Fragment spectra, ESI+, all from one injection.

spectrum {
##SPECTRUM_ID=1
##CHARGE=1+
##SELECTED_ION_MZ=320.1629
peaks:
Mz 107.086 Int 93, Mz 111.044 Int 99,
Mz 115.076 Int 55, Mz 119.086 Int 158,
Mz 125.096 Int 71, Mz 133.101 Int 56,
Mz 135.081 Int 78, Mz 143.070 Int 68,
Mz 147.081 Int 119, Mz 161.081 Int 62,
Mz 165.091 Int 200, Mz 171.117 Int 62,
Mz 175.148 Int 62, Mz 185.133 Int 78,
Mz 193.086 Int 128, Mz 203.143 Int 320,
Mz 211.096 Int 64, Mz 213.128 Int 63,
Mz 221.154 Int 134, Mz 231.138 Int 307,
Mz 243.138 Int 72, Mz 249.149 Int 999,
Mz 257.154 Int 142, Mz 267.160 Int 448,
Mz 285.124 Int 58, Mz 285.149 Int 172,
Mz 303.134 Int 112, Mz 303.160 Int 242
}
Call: Tentative composition C15H27ClNO4+. (p = 0.75). Elutes at 8.5 min.
Assigned peaks: 107.086 C8H11+; 111.044 C6H7O2+; 115.076 C6H11O2+; 119.086 C9H11+; 125.096 C8H13O+; 135.081 C9H11O+; 143.070 C7H11O3+; 147.081 C10H11O+; 161.081 C7H13O4+; 165.091 C10H13O2+; 171.117 C13H15+; 175.148 C13H19+; 185.133 C14H17+; 203.143 C14H19O+; 221.154 C14H21O2+ (loss of CH6ClNO2); 285.149 C15H24ClNO2+•

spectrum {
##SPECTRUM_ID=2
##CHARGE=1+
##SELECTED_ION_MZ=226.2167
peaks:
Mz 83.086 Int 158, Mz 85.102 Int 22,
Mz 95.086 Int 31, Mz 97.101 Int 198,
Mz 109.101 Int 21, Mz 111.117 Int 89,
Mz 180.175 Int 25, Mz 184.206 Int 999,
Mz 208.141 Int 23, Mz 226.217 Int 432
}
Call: C14H28NO+; most likely C14H27NO as [M+H]+. No structure assigned. (p = 0.72). Elutes at 7.8 min.
Assigned peaks: 83.086 C6H11+; 97.101 C7H13+; 111.117 C8H15+; 184.206 C12H26N+ (loss of C2H2O); 226.217 precursor

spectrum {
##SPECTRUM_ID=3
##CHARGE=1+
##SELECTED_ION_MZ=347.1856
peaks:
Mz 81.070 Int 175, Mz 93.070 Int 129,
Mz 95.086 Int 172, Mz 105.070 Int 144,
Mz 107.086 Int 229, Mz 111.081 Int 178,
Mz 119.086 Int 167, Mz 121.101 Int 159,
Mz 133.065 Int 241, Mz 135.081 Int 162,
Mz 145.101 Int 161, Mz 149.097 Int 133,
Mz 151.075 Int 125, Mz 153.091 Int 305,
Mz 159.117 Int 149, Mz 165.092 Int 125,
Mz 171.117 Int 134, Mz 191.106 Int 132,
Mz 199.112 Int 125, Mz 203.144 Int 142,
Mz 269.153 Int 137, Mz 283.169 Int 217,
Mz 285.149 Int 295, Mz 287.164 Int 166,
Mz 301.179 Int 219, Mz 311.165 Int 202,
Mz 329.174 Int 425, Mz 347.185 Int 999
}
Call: Ion formula C20H27O5+; adduct and structure open. (p = 1.00). Elutes at 8.1 min.
Assigned peaks: 81.070 C6H9+; 93.070 C7H9+; 95.086 C7H11+; 105.070 C8H9+; 107.086 C8H11+; 111.081 C7H11O+; 119.086 C9H11+; 121.101 C9H13+; 133.065 C9H9O+; 135.081 C9H11O+; 149.097 C10H13O+; 151.075 C9H11O2+; 153.091 C9H13O2+; 159.117 C12H15+; 165.092 C10H13O2+; 171.117 C13H15+; 191.106 C12H15O2+; 199.112 C14H15O+; 203.144 C14H19O+; 269.153 C18H21O2+ (loss of C2H6O3); 283.169 C19H23O2+ (loss of CH2O2 + H2O); 285.149 C18H21O3+ (loss of C2H6O2); 311.165 C20H23O3+ (loss of 2 H2O); 347.185 precursor

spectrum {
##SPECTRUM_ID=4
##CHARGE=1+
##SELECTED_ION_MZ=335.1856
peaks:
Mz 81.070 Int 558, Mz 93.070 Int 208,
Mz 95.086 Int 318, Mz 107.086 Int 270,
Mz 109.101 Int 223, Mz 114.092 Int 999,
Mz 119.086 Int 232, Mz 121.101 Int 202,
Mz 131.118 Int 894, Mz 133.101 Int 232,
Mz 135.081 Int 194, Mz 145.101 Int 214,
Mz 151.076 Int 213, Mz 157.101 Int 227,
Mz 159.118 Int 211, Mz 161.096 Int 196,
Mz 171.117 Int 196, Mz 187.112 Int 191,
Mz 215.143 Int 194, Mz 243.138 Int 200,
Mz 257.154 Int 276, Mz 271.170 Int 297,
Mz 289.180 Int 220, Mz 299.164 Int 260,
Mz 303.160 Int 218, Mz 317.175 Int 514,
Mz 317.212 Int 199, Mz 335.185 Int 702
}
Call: Ion formula C19H27O5+; adduct and structure open. (p = 0.99). Elutes at 8.0 min.
Assigned peaks: 81.070 C6H9+; 93.070 C7H9+; 95.086 C7H11+; 107.086 C8H11+; 109.101 C8H13+; 119.086 C9H11+; 121.101 C9H13+; 135.081 C9H11O+; 151.076 C9H11O2+; 157.101 C12H13+; 159.118 C12H15+; 161.096 C11H13O+; 171.117 C13H15+; 187.112 C13H15O+; 215.143 C15H19O+; 243.138 C16H19O2+ (loss of C3H8O3); 257.154 C17H21O2+ (loss of C2H6O3); 271.170 C18H23O2+ (loss of CH2O2 + H2O); 289.180 C18H25O3+ (loss of CH2O2); 299.164 C19H23O3+ (loss of 2 H2O); 303.160 C18H23O4+ (loss of CH4O); 317.175 C19H25O4+ (loss of H2O); 335.185 precursor

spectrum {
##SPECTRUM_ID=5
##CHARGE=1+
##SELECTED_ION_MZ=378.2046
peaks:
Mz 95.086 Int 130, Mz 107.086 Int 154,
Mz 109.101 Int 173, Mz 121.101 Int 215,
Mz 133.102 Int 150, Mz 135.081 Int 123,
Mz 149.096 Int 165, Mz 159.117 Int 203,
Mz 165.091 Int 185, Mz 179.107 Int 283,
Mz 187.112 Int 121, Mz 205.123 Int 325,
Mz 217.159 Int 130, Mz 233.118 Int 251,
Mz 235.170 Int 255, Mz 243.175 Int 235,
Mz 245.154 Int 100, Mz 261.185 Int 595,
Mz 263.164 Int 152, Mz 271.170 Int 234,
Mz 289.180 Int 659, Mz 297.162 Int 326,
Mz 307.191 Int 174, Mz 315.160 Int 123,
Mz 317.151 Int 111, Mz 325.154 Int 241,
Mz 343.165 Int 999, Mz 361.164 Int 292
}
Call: Tentative composition C18H33ClNO5+. (p = 0.76). Elutes at 8.2 min.
Assigned peaks: 95.086 C7H11+; 107.086 C8H11+; 109.101 C8H13+; 121.101 C9H13+; 135.081 C9H11O+; 149.096 C10H13O+; 159.117 C12H15+; 165.091 C10H13O2+; 179.107 C11H15O2+; 187.112 C13H15O+; 205.123 C13H17O2+; 217.159 C15H21O+; 235.170 C15H23O2+; 243.175 C17H23O+; 245.154 C16H21O2+; 261.185 C17H25O2+; 263.164 C16H23O3+; 297.162 C17H26ClO2+ (loss of CH7NO3); 315.160 C16H26ClNO3+•

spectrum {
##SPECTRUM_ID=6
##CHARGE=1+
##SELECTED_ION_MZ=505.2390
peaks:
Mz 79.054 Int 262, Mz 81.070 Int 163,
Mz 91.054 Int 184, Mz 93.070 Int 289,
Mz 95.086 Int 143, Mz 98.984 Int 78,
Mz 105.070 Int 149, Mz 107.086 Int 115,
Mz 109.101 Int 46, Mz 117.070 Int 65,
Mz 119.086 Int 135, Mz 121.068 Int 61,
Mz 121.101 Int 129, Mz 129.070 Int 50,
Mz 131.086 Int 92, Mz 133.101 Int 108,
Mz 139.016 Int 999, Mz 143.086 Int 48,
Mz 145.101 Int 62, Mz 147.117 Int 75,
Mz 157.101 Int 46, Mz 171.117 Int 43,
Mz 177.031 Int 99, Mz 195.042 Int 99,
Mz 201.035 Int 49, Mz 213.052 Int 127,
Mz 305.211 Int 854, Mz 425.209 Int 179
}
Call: Small ions: 147.117 C11H15+, 131.086 C10H11+, 129.070 C10H9+, 121.101 C9H13+, 119.086 C9H11+, 117.070 C9H9+, 107.086 C8H11+, 105.070 C8H9+, 95.086 C7H11+, 93.070 C7H9+, 91.054 C7H7+, 81.070 C6H9+, 79.054 C6H7+. Elutes at 8.6 min.

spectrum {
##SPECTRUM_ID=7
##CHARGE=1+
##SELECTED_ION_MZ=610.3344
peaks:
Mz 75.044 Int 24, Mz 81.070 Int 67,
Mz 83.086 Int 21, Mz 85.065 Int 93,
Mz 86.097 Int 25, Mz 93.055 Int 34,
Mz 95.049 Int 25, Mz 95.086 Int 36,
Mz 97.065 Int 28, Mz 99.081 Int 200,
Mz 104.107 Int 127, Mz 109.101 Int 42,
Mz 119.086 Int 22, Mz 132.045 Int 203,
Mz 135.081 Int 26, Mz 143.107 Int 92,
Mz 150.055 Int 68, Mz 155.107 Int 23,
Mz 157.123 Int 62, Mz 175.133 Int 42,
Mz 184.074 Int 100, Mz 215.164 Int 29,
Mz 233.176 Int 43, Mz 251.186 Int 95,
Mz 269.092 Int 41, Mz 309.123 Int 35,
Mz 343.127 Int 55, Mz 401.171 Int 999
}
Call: Tentative composition C30H48N3O10+. This scan alone may not settle the call. Elutes at 7.8 min.

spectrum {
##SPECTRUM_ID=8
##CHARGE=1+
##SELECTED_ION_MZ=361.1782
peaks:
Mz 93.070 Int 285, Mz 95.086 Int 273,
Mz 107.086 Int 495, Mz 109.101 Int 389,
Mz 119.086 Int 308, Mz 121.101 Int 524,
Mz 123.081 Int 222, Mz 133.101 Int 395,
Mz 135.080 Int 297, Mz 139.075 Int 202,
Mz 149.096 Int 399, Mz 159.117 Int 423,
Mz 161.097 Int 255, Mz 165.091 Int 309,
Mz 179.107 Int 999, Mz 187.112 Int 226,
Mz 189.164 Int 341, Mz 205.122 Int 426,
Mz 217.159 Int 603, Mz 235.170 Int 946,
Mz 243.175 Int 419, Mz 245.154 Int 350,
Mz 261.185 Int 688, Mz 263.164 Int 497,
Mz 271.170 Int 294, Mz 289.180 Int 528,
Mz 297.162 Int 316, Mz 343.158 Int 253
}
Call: Tentative composition C18H30ClO5+. Another ion of the same compound would help confirm this. (p = 0.69). Elutes at 8.3 min.
Assigned peaks: 93.070 C7H9+; 95.086 C7H11+; 107.086 C8H11+; 109.101 C8H13+; 119.086 C9H11+; 121.101 C9H13+; 123.081 C8H11O+; 135.080 C9H11O+; 139.075 C8H11O2+; 149.096 C10H13O+; 159.117 C12H15+; 161.097 C11H13O+; 165.091 C10H13O2+; 179.107 C11H15O2+; 187.112 C13H15O+; 189.164 C14H21+; 217.159 C15H21O+; 235.170 C15H23O2+; 243.175 C17H23O+; 245.154 C16H21O2+; 261.185 C17H25O2+ (loss of CH5ClO3); 263.164 C16H23O3+ (loss of C2H7ClO2); 271.170 C18H23O2+ (loss of H7ClO3); 289.180 C18H25O3+ (loss of H5ClO2); 297.162 C17H26ClO2+ (loss of CH2O2 + H2O)

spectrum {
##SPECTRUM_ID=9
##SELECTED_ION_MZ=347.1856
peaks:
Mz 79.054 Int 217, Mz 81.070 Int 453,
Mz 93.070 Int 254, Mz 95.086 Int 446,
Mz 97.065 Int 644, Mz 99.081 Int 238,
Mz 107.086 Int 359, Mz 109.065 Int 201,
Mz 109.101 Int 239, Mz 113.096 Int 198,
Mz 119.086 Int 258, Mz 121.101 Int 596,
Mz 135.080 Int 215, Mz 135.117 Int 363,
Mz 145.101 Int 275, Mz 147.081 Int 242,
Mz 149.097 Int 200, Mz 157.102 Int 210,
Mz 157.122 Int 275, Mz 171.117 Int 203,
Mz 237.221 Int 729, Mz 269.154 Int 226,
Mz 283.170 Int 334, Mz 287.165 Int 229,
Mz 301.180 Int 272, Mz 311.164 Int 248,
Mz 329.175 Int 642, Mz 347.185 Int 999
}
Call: Ion formula C20H27O5+; adduct and structure open. (p = 1.00). Elutes at 8.6 min.
Assigned peaks: 79.054 C6H7+; 81.070 C6H9+; 93.070 C7H9+; 95.086 C7H11+; 97.065 C6H9O+; 99.081 C6H11O+; 107.086 C8H11+; 109.065 C7H9O+; 109.101 C8H13+; 113.096 C7H13O+; 119.086 C9H11+; 121.101 C9H13+; 135.080 C9H11O+; 135.117 C10H15+; 147.081 C10H11O+; 149.097 C10H13O+; 157.102 C12H13+; 157.122 C9H17O2+; 171.117 C13H15+; 269.154 C18H21O2+ (loss of C2H6O3); 283.170 C19H23O2+ (loss of CH2O2 + H2O); 287.165 C18H23O3+ (loss of C2H4O2); 301.180 C19H25O3+ (loss of CH2O2); 311.164 C20H23O3+ (loss of 2 H2O); 329.175 C20H25O4+ (loss of H2O); 347.185 precursor

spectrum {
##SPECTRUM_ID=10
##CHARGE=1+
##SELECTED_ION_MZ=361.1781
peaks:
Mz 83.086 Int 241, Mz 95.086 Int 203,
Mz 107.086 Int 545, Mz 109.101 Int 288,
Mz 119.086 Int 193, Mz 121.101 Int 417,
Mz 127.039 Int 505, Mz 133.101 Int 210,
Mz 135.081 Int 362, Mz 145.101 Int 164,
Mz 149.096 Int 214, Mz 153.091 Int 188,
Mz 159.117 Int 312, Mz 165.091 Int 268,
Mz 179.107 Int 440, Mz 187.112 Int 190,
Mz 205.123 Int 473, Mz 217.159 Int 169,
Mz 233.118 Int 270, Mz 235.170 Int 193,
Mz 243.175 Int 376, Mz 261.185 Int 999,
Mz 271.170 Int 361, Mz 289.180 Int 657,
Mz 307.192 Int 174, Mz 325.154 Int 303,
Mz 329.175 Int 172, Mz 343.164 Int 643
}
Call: Tentative composition C18H30ClO5+. Another ion of the same compound would help confirm this. (p = 0.50). Elutes at 8.6 min.
Assigned peaks: 83.086 C6H11+; 95.086 C7H11+; 107.086 C8H11+; 109.101 C8H13+; 119.086 C9H11+; 121.101 C9H13+; 127.039 C6H7O3+; 135.081 C9H11O+; 149.096 C10H13O+; 153.091 C9H13O2+; 159.117 C12H15+; 165.091 C10H13O2+; 179.107 C11H15O2+; 187.112 C13H15O+; 217.159 C15H21O+; 235.170 C15H23O2+; 243.175 C17H23O+; 261.185 C17H25O2+ (loss of CH5ClO3); 271.170 C18H23O2+ (loss of H7ClO3); 289.180 C18H25O3+ (loss of H5ClO2)

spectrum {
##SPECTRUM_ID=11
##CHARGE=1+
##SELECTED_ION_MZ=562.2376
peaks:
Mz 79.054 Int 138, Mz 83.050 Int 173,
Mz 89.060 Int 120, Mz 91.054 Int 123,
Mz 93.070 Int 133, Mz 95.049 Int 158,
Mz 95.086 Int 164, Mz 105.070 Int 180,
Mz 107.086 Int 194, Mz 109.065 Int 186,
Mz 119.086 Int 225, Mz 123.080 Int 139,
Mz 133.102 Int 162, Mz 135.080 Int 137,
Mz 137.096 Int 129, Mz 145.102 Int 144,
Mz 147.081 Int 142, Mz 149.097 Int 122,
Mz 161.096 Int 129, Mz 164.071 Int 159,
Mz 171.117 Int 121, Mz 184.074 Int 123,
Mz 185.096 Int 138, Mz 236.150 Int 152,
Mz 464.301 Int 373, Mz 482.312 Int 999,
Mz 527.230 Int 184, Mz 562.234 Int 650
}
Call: Small ions: 171.117 C13H15+, 149.097 C10H13O+, 137.096 C9H13O+, 135.080 C9H11O+, 123.080 C8H11O+, 119.086 C9H11+, 109.065 C7H9O+, 107.086 C8H11+, 105.070 C8H9+, 95.086 C7H11+, 95.049 C6H7O+, 93.070 C7H9+, 91.054 C7H7+, 89.060 C4H9O2+, 83.050 C5H7O+, 79.054 C6H7+. Elutes at 7.5 min.

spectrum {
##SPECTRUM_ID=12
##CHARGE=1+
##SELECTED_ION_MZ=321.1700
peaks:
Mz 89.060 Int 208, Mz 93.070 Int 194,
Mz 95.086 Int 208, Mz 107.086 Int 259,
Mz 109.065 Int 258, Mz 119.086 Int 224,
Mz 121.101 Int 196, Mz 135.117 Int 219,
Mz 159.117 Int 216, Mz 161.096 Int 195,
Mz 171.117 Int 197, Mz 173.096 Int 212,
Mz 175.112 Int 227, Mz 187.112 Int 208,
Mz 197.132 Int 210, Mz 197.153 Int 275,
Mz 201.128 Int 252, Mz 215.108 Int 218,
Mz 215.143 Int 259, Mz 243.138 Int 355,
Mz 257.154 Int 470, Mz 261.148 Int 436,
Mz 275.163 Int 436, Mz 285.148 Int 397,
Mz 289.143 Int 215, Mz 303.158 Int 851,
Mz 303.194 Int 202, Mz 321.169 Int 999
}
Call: C18H25O5+; most likely C18H24O5 as [M+H]+. No structure assigned. (p = 0.88). Elutes at 7.4 min.
Assigned peaks: 93.070 C7H9+; 95.086 C7H11+; 107.086 C8H11+; 109.065 C7H9O+; 119.086 C9H11+; 121.101 C9H13+; 135.117 C10H15+; 159.117 C12H15+; 161.096 C11H13O+; 171.117 C13H15+; 173.096 C12H13O+; 175.112 C12H15O+; 187.112 C13H15O+; 197.132 C15H17+; 197.153 C12H21O2+; 201.128 C14H17O+; 215.108 C14H15O2+; 215.143 C15H19O+; 243.138 C16H19O2+ (loss of C2H6O3); 257.154 C17H21O2+ (loss of CH2O2 + H2O); 261.148 C16H21O3+ (loss of C2H4O2); 289.143 C17H21O4+ (loss of CH4O); 321.169 precursor

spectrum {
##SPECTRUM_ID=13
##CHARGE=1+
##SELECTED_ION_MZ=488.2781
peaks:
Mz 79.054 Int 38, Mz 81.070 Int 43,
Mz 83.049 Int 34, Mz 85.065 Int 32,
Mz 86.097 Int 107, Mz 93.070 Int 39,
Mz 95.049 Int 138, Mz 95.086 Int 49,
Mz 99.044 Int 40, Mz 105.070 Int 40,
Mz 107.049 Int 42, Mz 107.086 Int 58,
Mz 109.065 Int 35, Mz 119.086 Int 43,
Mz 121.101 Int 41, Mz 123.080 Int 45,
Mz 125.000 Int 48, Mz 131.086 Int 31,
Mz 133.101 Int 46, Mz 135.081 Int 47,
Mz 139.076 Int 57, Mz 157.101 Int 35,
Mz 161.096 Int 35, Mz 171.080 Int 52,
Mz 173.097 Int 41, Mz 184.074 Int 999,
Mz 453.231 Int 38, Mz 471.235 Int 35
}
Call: Probably LPC 16:4, C24H42NO7P, as [M+H]+. (p = 0.84). Elutes at 8.3 min.
Assigned peaks: 81.070 C6H9+; 86.097 C5H12N+; 95.049 C6H7O+; 95.086 C7H11+; 107.049 C7H7O+; 107.086 C8H11+; 119.086 C9H11+; 121.101 C9H13+; 123.080 C8H11O+; 125.000 C2H6O4P+; 135.081 C9H11O+; 139.076 C8H11O2+; 171.080 C12H11O+; 173.097 C12H13O+; 184.074 C5H15NO4P+

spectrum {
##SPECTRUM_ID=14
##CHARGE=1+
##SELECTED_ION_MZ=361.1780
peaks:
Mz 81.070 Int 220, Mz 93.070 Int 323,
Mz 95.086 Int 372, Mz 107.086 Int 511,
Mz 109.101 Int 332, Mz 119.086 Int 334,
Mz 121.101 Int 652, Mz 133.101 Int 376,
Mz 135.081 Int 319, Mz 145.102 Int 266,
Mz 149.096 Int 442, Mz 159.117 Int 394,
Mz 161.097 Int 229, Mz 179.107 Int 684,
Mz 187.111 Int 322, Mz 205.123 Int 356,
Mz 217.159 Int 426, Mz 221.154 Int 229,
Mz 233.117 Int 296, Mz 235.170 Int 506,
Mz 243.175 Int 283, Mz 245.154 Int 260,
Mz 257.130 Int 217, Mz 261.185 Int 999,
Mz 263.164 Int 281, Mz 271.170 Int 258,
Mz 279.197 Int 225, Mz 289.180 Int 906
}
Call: Tentative composition C18H30ClO5+. Another ion of the same compound would help confirm this. (p = 0.73). Elutes at 8.5 min.
Assigned peaks: 81.070 C6H9+; 93.070 C7H9+; 95.086 C7H11+; 107.086 C8H11+; 109.101 C8H13+; 119.086 C9H11+; 121.101 C9H13+; 135.081 C9H11O+; 149.096 C10H13O+; 159.117 C12H15+; 161.097 C11H13O+; 179.107 C11H15O2+; 187.111 C13H15O+; 217.159 C15H21O+; 221.154 C14H21O2+; 235.170 C15H23O2+; 243.175 C17H23O+; 245.154 C16H21O2+; 257.130 C14H22ClO2+; 261.185 C17H25O2+ (loss of CH5ClO3); 263.164 C16H23O3+ (loss of C2H7ClO2); 271.170 C18H23O2+ (loss of H7ClO3); 279.197 C17H27O3+ (loss of CH3ClO2); 289.180 C18H25O3+ (loss of H5ClO2)

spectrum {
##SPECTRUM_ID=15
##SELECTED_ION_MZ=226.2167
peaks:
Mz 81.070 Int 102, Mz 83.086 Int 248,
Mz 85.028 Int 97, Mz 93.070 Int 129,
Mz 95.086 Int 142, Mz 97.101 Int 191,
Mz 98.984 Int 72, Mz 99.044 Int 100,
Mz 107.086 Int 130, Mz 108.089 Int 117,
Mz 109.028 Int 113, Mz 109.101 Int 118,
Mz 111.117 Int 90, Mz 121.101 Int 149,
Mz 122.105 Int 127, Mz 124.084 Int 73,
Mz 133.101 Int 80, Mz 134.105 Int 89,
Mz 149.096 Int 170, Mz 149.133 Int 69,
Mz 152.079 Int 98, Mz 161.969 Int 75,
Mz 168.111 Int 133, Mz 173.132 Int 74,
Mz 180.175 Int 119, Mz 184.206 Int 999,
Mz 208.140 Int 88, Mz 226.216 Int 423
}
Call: C14H28NO+; most likely C14H27NO as [M+H]+. No structure assigned. (p = 0.83). Elutes at 7.9 min.
Assigned peaks: 81.070 C6H9+; 83.086 C6H11+; 93.070 C7H9+; 95.086 C7H11+; 97.101 C7H13+; 107.086 C8H11+; 109.101 C8H13+; 111.117 C8H15+; 121.101 C9H13+; 149.133 C11H17+ (loss of C3H11NO); 180.175 C12H22N+ (loss of C2H6O); 184.206 C12H26N+ (loss of C2H2O); 226.216 precursor

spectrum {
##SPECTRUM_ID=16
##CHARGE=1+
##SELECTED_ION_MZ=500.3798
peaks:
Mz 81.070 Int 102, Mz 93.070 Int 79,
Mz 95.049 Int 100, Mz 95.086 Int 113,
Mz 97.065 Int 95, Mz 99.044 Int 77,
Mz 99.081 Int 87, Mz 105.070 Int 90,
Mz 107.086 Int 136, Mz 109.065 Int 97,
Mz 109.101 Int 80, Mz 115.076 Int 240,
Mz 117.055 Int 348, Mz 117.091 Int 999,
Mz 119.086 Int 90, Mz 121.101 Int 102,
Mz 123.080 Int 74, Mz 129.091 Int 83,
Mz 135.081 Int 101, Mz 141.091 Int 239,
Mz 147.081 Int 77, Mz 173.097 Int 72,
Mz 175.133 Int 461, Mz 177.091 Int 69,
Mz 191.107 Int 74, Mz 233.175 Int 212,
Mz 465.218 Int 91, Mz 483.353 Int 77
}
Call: Likely PPG (8), CC(O)COC(C)COC(C)COC(C)COC(C)COC(C)COC(C)COC(C)CO or a close isomer (C24H50O9, [M+NH4]+). (p = 0.79). Elutes at 7.7 min.
Assigned peaks: 81.070 C6H9+; 93.070 C7H9+; 95.049 C6H7O+; 95.086 C7H11+; 97.065 C6H9O+; 99.044 C5H7O2+; 99.081 C6H11O+; 105.070 C8H9+; 107.086 C8H11+; 109.065 C7H9O+; 109.101 C8H13+; 115.076 C6H11O2+; 117.055 C5H9O3+; 117.091 C6H13O2+; 119.086 C9H11+; 121.101 C9H13+; 123.080 C8H11O+; 129.091 C7H13O2+; 135.081 C9H11O+; 141.091 C8H13O2+; 147.081 C10H11O+; 173.097 C12H13O+; 175.133 C9H19O3+; 177.091 C11H13O2+; 191.107 C12H15O2+; 233.175 C12H25O4+; 483.353 C24H51O9+ (loss of NH3)
Chance of each structure for C24H50O9 [M+NH4]+: PPG (8), CC(O)COC(C)COC(C)COC(C)COC(C)COC(C)COC(C)COC(C)CO, p=0.29; something else, p=0.71

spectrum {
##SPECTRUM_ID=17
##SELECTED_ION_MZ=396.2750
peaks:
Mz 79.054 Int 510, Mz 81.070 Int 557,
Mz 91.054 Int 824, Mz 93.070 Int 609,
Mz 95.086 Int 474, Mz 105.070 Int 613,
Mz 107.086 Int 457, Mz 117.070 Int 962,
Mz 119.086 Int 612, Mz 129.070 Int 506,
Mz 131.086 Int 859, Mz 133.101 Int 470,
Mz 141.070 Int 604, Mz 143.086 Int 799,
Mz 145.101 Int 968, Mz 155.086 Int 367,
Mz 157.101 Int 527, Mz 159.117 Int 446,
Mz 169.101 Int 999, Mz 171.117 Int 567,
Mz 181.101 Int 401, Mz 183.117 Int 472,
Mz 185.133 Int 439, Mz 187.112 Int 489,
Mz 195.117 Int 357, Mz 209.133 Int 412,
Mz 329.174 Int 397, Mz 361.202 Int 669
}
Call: C22H38NO5+; most likely C22H34O5 as [M+NH4]+. No structure assigned. (p = 0.88). Elutes at 8.3 min.
Assigned peaks: 79.054 C6H7+; 81.070 C6H9+; 91.054 C7H7+; 93.070 C7H9+; 95.086 C7H11+; 105.070 C8H9+; 107.086 C8H11+; 117.070 C9H9+; 119.086 C9H11+; 129.070 C10H9+; 131.086 C10H11+; 141.070 C11H9+; 143.086 C11H11+; 155.086 C12H11+; 157.101 C12H13+; 159.117 C12H15+; 169.101 C13H13+; 171.117 C13H15+; 181.101 C14H13+; 183.117 C14H15+; 185.133 C14H17+; 187.112 C13H15O+; 195.117 C15H15+; 209.133 C16H17+

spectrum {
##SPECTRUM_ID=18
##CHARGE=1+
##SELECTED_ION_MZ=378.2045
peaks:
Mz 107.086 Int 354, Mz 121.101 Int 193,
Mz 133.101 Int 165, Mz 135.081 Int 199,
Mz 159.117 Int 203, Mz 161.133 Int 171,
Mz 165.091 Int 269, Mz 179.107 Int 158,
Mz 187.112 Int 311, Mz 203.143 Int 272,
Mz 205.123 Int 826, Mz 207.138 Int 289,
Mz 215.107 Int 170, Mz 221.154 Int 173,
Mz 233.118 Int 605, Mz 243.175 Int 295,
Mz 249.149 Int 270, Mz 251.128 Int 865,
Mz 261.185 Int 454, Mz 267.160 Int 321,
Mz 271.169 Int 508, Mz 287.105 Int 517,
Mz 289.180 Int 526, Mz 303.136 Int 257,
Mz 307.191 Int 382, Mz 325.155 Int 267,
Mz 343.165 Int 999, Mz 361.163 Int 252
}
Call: Tentative composition C18H33ClNO5+. (p = 0.75). Elutes at 8.5 min.
Assigned peaks: 107.086 C8H11+; 121.101 C9H13+; 135.081 C9H11O+; 159.117 C12H15+; 161.133 C12H17+; 165.091 C10H13O2+; 179.107 C11H15O2+; 187.112 C13H15O+; 203.143 C14H19O+; 205.123 C13H17O2+; 207.138 C13H19O2+; 243.175 C17H23O+; 249.149 C15H21O3+; 261.185 C17H25O2+; 267.160 C15H23O4+; 303.136 C15H24ClO4+ (loss of C3H9NO)

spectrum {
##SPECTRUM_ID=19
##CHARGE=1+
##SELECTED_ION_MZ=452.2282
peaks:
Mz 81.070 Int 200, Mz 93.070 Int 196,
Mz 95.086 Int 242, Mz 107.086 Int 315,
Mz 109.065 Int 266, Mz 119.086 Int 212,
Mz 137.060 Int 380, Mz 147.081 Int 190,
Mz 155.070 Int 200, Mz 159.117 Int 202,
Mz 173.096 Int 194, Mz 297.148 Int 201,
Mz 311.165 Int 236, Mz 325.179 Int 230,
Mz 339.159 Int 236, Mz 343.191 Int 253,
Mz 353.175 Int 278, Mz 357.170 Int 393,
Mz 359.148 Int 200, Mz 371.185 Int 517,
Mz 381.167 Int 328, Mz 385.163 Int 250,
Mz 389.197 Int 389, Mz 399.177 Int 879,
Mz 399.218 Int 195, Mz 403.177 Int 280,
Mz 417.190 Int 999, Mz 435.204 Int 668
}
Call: C23H34NO8+; most likely C23H30O8 as [M+NH4]+. No structure assigned. (p = 0.96). Elutes at 7.3 min.
Assigned peaks: 81.070 C6H9+; 93.070 C7H9+; 95.086 C7H11+; 107.086 C8H11+; 109.065 C7H9O+; 119.086 C9H11+; 137.060 C8H9O2+; 147.081 C10H11O+; 155.070 C8H11O3+; 159.117 C12H15+; 173.096 C12H13O+; 311.165 C20H23O3+; 325.179 C21H25O3+; 339.159 C21H23O4+; 343.191 C21H27O4+; 353.175 C22H25O4+ (loss of CH9NO4); 357.170 C21H25O5+ (loss of C2H9NO3); 371.185 C22H27O5+ (loss of CH7NO3); 389.197 C22H29O6+ (loss of CH5NO2); 403.177 C22H27O7+ (loss of CH7NO)

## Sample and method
Source given for the study: Ocean Environmental Samples
Instrument: Q Exactive
Method: Q Exactive
Dataset: 220420 CCEP2107Colimitation EnvMetabOrbi
Accession: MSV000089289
